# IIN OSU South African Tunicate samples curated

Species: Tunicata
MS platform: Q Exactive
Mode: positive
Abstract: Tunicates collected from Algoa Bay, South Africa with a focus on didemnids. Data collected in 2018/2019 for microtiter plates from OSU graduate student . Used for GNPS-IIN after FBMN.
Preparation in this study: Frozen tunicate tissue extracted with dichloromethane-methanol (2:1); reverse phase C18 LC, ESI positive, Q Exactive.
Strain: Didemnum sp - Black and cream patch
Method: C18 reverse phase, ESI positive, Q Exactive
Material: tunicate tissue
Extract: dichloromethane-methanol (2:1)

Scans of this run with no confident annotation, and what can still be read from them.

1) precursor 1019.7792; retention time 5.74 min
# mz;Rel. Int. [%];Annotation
104.1069;100.0;C5H14NO+
510.3917;52.5;
184.0733;10.7;C5H15NO4P+
86.0965;7.0;C5H12N+
124.9998;3.5;
1019.7724;1.3;precursor
346.2112;1.2;
473.3009;1.1;
Tentative composition C52H113N2O12P2+.

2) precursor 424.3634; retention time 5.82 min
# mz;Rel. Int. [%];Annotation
89.0598;100.0;
133.0859;52.5;
407.3367;32.0;C22H47O6+ (loss of NH3)
239.1490;18.8;C10H23O6+
85.1013;17.6;C6H13+
177.1121;12.3;
257.2475;6.2;
151.0966;4.2;C6H15O4+
97.1012;3.8;
99.1168;2.8;
107.0703;2.8;
111.1169;2.7;
195.1227;2.5;
301.2736;2.2;
113.1324;2.0;
169.1952;2.0;
83.0857;1.8;
117.0910;1.8;
213.2217;1.8;
363.3105;1.6;
87.0441;1.5;
90.9766;1.4;
221.1389;1.2;
220.9354;1.1;
130.0862;1.0;
Likely Laureth-5, CCCCCCCCCCCCOCCOCCOCCOCCOCCO or a close isomer (C22H46O6, [M+NH4]+). Class: Organooxygen compounds.
Chance of each structure for C22H46O6 [M+NH4]+: Laureth-5, CCCCCCCCCCCCOCCOCCOCCOCCOCCO: 0.82; none of these: 0.18

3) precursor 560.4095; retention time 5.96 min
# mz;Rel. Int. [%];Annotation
104.1070;100.0;C5H14NO+
501.3341;89.6;C25H51NaO6P+ (loss of C3H9N)
560.4069;34.3;precursor
86.0965;22.4;C5H12N+
146.9818;10.8;C2H5NaO4P+
89.0598;6.2;
121.0649;3.5;
133.0862;3.5;
305.2490;3.2;
288.9242;2.0;
403.2342;2.0;
220.9347;1.7;
355.3202;1.7;
457.3038;1.6;
478.4276;1.5;
85.1012;1.4;
151.0230;1.4;
90.9766;1.3;
362.3386;1.3;
92.9365;1.2;
98.8875;1.1;
Likely the lipid LPC O-20:0 (C28H60NO6P, [M+Na]+).

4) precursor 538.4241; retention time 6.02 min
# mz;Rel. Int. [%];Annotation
104.1070;100.0;C5H14NO+
538.4227;29.1;precursor
184.0733;19.9;C5H15NO4P+
86.0966;11.5;C5H12N+
124.9999;5.0;C2H6O4P+
450.9596;1.1;
105.1098;1.1;
284.0377;1.1;
Likely formula C28H60NO6P ([M+H]+, ion C28H61NO6P+). Class: Glycerophospholipids.

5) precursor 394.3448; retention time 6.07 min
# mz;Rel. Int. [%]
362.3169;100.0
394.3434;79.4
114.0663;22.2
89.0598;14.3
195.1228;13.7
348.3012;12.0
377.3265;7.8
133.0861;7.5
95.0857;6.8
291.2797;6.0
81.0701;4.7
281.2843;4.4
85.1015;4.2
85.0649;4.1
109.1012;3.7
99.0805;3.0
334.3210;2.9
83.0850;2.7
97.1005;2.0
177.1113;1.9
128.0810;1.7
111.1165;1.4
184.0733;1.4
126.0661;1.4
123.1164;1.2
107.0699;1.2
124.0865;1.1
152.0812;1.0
Fragments with one fitting formula: 95.0857 C7H11+, 89.0598 C4H9O2+.

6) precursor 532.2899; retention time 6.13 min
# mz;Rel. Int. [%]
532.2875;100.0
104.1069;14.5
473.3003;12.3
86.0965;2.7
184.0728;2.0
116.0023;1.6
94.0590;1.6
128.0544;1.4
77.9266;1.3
Fragments with one fitting formula: 104.1069 C5H14NO+, 86.0965 C5H12N+.

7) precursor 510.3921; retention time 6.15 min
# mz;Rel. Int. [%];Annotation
104.1070;100.0;C5H14NO+
510.3919;29.1;precursor
184.0734;14.3;C5H15NO4P+
86.0965;10.0;C5H12N+
125.0000;7.9;C2H6O4P+
227.2003;2.8;
85.1012;2.8;
103.0388;2.1;
89.0598;2.1;
242.1164;1.5;
110.1393;1.4;
185.0757;1.4;
282.1125;1.4;
195.2215;1.3;
Likely the lipid LPC O-18:0 (C26H56NO6P, [M+H]+).

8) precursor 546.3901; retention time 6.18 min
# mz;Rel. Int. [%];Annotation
487.3156;100.0;C24H49NaO6P+ (loss of C3H9N)
104.1070;95.6;C5H14NO+
546.3877;33.8;precursor
86.0965;19.9;C5H12N+
146.9818;7.0;C2H5NaO4P+
152.0309;3.7;
377.3208;2.3;
87.1022;1.4;
[M+Na]+ of C27H58NO6P; a weak lead is Edelfosine, CCCCCCCCCCCCCCCCCCOCC(COP(=O)([O-])OCC[N+](C)(C)C)OC or something close to it.
Chance of each structure for C27H58NO6P [M+Na]+: Edelfosine, CCCCCCCCCCCCCCCCCCOCC(COP(=O)([O-])OCC[N+](C)(C)C)OC: 0.63; none of these: 0.37

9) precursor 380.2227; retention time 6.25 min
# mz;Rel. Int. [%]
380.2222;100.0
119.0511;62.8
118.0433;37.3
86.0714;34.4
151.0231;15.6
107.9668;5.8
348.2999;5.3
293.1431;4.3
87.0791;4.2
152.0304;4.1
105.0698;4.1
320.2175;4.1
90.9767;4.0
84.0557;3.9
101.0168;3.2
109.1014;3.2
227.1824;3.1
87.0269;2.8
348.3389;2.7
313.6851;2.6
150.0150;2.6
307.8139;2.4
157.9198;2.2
Fragments with one fitting formula: 109.1014 C8H13+, 105.0698 C8H9+.

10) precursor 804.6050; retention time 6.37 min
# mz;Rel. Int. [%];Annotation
89.0597;100.0;C4H9O2+
133.0858;63.1;C6H13O3+
177.1119;17.5;C8H17O4+
184.0733;14.0;C9H12O4+•
87.0443;12.2;C4H7O2+
591.3564;8.4;C26H55O14+
131.0705;4.9;C6H11O3+
175.0959;4.7;C8H15O4+
86.0963;3.3;
745.5095;3.1;
221.9227;2.8;
607.3648;2.7;
146.9816;2.6;
222.1936;2.5;
294.8575;2.4;
222.2150;2.4;
168.1801;2.3;
Tentative composition C40H86NO14+. This ion alone may not settle the call.

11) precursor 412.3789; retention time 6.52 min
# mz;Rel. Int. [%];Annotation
366.3369;100.0;C23H44NO2+ (loss of C2H6O)
349.3102;84.5;C23H41O2+ (loss of C2H9NO)
412.3789;17.6;precursor
95.0856;13.1;C7H11+
81.0701;10.6;C6H9+
109.1014;9.0;C8H13+
123.0806;6.5;C8H11O+
97.1014;6.0;C7H13+
331.3013;5.8;C23H39O+ (loss of C2H11NO2)
380.3540;5.0;C24H46NO2+ (loss of CH4O)
366.2904;5.0;
93.0700;4.8;C7H9+
113.0597;4.7;C6H9O2+
123.1162;4.7;C9H15+
107.0856;4.4;C8H11+
139.0751;4.1;C8H11O2+
363.3247;4.0;
83.0858;3.7;
167.1069;3.4;
121.1013;3.3;
137.1323;3.0;
267.2317;2.9;
140.0681;2.5;
Tentative composition C25H50NO3+.

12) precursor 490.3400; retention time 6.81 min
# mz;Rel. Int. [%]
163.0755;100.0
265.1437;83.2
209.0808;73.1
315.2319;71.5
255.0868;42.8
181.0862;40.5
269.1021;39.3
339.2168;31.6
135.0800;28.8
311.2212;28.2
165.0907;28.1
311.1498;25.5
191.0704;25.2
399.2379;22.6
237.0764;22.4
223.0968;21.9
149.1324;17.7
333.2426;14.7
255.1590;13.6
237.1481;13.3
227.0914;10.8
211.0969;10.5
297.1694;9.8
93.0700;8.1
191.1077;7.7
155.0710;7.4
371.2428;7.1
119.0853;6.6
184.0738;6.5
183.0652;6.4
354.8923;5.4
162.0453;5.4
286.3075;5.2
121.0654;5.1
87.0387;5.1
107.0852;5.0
Fragments with one fitting formula: 155.0710 C8H11O3+, 149.1324 C11H17+, 121.0654 C8H9O+, 119.0853 C9H11+, 107.0852 C8H11+, 93.0700 C7H9+.

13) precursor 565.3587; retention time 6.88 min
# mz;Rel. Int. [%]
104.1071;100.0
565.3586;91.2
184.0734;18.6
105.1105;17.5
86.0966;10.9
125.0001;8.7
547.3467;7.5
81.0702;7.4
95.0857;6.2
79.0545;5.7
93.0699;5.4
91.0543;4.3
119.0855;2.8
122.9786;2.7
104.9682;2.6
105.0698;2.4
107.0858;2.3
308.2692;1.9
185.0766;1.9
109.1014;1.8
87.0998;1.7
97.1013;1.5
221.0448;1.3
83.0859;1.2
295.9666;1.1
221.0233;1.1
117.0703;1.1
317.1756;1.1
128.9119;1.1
Fragments with one fitting formula: 104.1071 C5H14NO+, 95.0857 C7H11+, 93.0699 C7H9+, 86.0966 C5H12N+, 81.0702 C6H9+, 79.0545 C6H7+.

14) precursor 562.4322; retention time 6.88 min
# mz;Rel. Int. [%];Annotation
307.2633;100.0;C20H35O2+
81.0701;14.0;C6H9+
95.0856;13.0;C7H11+
89.0598;8.0;
109.1012;6.4;C8H13+
133.0861;4.1;
83.0856;3.4;
123.1166;2.8;
93.0700;2.1;
137.1323;1.8;
121.1010;1.7;
135.1166;1.5;
107.0853;1.4;
133.1014;1.4;
97.1011;1.4;
177.1124;1.2;
151.1482;1.1;
283.1747;1.0;
[M+NH4]+ of C30H56O8; a weak lead is CCCCCC=CCC=CCCCCCCCC(=O)OCCOCCOCCOCCOCCOCCO or something close to it.
Chance of each structure for C30H56O8 [M+NH4]+: CCCCCC=CCC=CCCCCCCCC(=O)OCCOCCOCCOCCOCCOCCO: 0.65; none of these: 0.35

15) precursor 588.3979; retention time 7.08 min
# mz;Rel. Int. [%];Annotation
447.3829;100.0;C29H51O3+
129.0544;48.5;C6H9O3+
81.0701;27.7;C6H9+
355.3358;24.5;C26H43+
95.0853;23.4;C7H11+
293.1031;18.2;
247.0963;15.7;C14H15O4+
109.1011;14.3;C8H13+
381.1895;13.1;
121.1011;13.0;C9H13+
289.1090;12.4;
133.1013;12.0;C10H13+
219.1008;11.5;C13H15O3+
303.1585;11.4;
83.0857;11.0;C6H11+
97.1011;10.4;C7H13+
119.0855;10.0;C9H11+
93.0695;9.9;C7H9+
229.0864;9.1;C14H13O3+
249.1124;9.0;C14H17O4+
145.1015;8.6;C11H13+
201.0915;8.4;C13H13O2+
363.1795;8.1;
257.0789;7.8;C8H18O7P+
107.0852;7.4;C8H11+
135.1165;7.3;C10H15+
131.0852;7.1;C10H11+
413.3100;6.5;
243.1377;6.4;C16H19O2+
405.2253;6.0;
205.1212;5.6;C13H17O2+
91.0540;5.5;C7H7+
307.1183;5.5;
105.0697;5.3;C8H9+
111.1168;5.3;C8H15+
261.1115;5.2;C15H17O4+
Likely the lipid LPE 26:3 (C31H58NO7P, [M+H]+).
